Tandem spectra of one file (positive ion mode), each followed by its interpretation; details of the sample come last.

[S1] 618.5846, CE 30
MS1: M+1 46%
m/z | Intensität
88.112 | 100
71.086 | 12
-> Best ion formula, uncertain: C40H76NO3+. This scan alone may not settle the call. Estimated probability 0.88. RT = 6.9 min.
Peak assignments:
  71.086 = C5H11+
  88.112 = C5H14N+

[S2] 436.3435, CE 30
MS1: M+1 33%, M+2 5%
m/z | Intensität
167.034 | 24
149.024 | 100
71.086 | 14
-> Ion C26H46NO4+, likely [M+NH4]+ of C26H42O4; structure open. Class: Benzene and substituted derivatives. Estimated probability 0.93. RT = 6.9 min.
Peak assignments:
  71.086 = C5H11+
  149.024 = C8H5O3+
  167.034 = C8H7O4+
Possible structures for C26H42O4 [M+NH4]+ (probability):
  Dinonyl phthalate, CCCCCCCCCOC(=O)c1ccccc1C(=O)OCCCCCCCCC: 11%
  Octyl decyl phthalate, CCCCCCCCCCOC(=O)c1ccccc1C(=O)OCCCCCCCC: 5%
  1-O-heptyl 2-O-undecyl benzene-1,2-dicarboxylate, CCCCCCCCCCCOC(=O)c1ccccc1C(=O)OCCCCCCC: 4%
  bis(2-ethylheptyl) benzene-1,2-dicarboxylate, CCCCCC(CC)COC(=O)c1ccccc1C(=O)OCC(CC)CCCCC: 3%
  not listed: 77%

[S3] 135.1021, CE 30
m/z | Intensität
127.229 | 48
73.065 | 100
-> Ion C6H15O3+, likely [M+H]+ of C6H14O3; structure open. This scan alone may not settle the call. Estimated probability 0.80. RT = 6.8 min.
Peak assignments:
  73.065 = C4H9O+ (loss of C2H6O2)
Possible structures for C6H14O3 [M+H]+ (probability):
  2-(2-Ethoxyethoxy)ethanol, CCOCCOCCO: 28%
  1-methoxy-2-(methoxymethoxy)propane, COCOC(C)COC: 4%
  not listed: 68%

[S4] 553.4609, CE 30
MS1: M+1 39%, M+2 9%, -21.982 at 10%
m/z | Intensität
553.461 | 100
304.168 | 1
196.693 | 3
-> The ion is C35H62NaO3+. Another ion of the same compound would help confirm this. RT = 6.9 min

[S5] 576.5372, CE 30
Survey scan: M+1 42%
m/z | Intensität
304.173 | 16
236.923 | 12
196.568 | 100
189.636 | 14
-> Reads as inorganic or metal-containing ion. This scan alone may not settle the call. Estimated probability 0.78. RT = 6.9 min

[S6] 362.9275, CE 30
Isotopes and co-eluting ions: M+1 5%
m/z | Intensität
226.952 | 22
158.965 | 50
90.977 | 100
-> Reads as inorganic or metal-containing ion. Estimated probability 0.80. RT = 6.7 min

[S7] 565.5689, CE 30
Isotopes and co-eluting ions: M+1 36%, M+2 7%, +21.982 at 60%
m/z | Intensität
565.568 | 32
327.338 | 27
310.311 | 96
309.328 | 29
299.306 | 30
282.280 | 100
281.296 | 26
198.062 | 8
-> [M+H]+ of C36H72N2O2; probably N-[2-(hexadecanoylamino)ethyl]octadecanamide, CCCCCCCCCCCCCCCCCC(=O)NCCNC(=O)CCCCCCCCCCCCCCC or a near isomer. Estimated probability 0.73. RT = 6.6 min.
Peak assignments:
  281.296 = C18H37N2+
  282.280 = C18H36NO+
  299.306 = C18H39N2O+
  309.328 = C20H41N2+
  310.311 = C20H40NO+
  327.338 = C20H43N2O+
  565.568 = precursor
Possible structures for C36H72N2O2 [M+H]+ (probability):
  N-[2-(hexadecanoylamino)ethyl]octadecanamide, CCCCCCCCCCCCCCCCCC(=O)NCCNC(=O)CCCCCCCCCCCCCCC: 73%
  not listed: 27%

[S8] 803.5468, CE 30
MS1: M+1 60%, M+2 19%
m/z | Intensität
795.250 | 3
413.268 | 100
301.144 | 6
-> Best ion formula, uncertain: C48H76NaO8+. Estimated probability 0.71. RT = 6.7 min.
Peak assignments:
  301.144 = C18H21O4+
  413.268 = C24H38NaO4+

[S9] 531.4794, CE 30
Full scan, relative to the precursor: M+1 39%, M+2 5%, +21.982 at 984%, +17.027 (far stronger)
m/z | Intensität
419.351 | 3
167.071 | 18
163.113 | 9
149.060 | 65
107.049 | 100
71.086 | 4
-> [M+H]+ of C35H62O3; probably Irganox 1076, CCCCCCCCCCCCCCCCCCOC(=O)CCc1cc(C(C)(C)C)c(O)c(C(C)(C)C)c1 or a near isomer. Class: Fatty Acyls. Estimated probability 0.77. RT = 6.9 min.
Peak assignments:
  107.049 = C7H7O+
  149.060 = C9H9O2+
  163.113 = C11H15O+
  167.071 = C9H11O3+
Possible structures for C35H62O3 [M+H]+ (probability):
  Irganox 1076, CCCCCCCCCCCCCCCCCCOC(=O)CCc1cc(C(C)(C)C)c(O)c(C(C)(C)C)c1: 77%
  octadecyl 3-[3,5-di(butan-2-yl)-4-hydroxyphenyl]propanoate, CCCCCCCCCCCCCCCCCCOC(=O)CCc1cc(C(C)CC)c(O)c(C(C)CC)c1: 4%
  not listed: 19%

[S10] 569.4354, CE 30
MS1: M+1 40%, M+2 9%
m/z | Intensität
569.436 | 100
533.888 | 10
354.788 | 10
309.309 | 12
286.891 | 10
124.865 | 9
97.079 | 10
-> The ion is C35H62KO3+. Another ion of the same compound would help confirm this. RT = 6.9 min

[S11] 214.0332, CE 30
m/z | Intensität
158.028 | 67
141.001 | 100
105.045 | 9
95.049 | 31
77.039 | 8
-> Unknown. The spectrum may be mixed. RT = 6.7 min

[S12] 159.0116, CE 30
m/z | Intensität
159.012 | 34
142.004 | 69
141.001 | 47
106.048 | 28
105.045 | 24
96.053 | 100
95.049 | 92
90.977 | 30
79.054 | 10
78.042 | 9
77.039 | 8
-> The ion is C6H7O3S+. Some main peaks are unassigned, so the spectrum may be mixed. The spectrum may be mixed. RT = 6.6 min

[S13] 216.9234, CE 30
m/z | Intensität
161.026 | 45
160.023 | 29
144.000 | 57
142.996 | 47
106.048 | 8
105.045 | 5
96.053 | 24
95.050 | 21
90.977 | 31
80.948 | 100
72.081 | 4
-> Reads as salt cluster ion (C2O2ClF3Na3+). Estimated probability 0.97. The spectrum may be mixed. RT = 6.6 min

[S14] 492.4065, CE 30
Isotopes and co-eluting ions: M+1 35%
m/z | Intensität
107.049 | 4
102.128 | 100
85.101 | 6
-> Best ion formula, uncertain: C30H54NO4+. Estimated probability 0.76. RT = 6.9 min.
Peak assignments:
  85.101 = C6H13+
  102.128 = C6H16N+
  107.049 = C7H7O+

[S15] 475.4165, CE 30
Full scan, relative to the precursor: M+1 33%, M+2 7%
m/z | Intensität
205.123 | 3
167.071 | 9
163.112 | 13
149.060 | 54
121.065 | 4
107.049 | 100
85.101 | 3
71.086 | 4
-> [M+H]+ of C31H54O3; probably octadecyl 3-(3-tert-butyl-4-hydroxyphenyl)propanoate, CCCCCCCCCCCCCCCCCCOC(=O)CCc1ccc(O)c(C(C)(C)C)c1 or a near isomer. Class: Fatty Acyls. Estimated probability 0.71. RT = 6.9 min.
Peak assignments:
  107.049 = C7H7O+
  149.060 = C9H9O2+
  163.112 = C11H15O+
  167.071 = C9H11O3+
Possible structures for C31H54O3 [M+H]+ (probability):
  octadecyl 3-(3-tert-butyl-4-hydroxyphenyl)propanoate, CCCCCCCCCCCCCCCCCCOC(=O)CCc1ccc(O)c(C(C)(C)C)c1: 71%
  tetradecyl 3-(3,5-ditert-butyl-4-hydroxyphenyl)propanoate, CCCCCCCCCCCCCCOC(=O)CCc1cc(C(C)(C)C)c(O)c(C(C)(C)C)c1: 4%
  not listed: 25%

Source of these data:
Sample origin: Homo sapiens
Instrument: Thermo Q Exactive Plus Orbitrap
Study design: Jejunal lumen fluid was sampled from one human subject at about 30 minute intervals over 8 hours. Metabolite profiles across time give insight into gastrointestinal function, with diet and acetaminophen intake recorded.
Material: jejunum lumen supernatant
Method: CSH, positive mode
Time: time point 2
This injection: factor: Time point 2
Dataset: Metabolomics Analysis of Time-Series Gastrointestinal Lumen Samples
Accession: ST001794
